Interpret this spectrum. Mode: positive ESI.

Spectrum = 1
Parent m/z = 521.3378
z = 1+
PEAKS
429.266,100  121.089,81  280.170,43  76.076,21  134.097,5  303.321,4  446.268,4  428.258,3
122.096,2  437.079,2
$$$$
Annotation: Small ions: 134.097 C9H12N+. Candidate ion formulas, none certain: C32H45N2O4+ (score 0.33, explains 61%). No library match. Elutes at 6.7 min.

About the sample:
Mass spectrometer: Q Exactive HF
Preparation in this study: Mixture of known natural product standards analysed on a Q Exactive HF with DDA MS/MS or all-ion fragmentation.
Run type: standard
Method: data dependent acquisition MS/MS (DDA), Q Exactive HF
Material: mixture of known natural products
Project: DDA MS/MS and AIF of a mixture of known Natural Products.
Keywords: DDA, AIF, Natural Products
Accession: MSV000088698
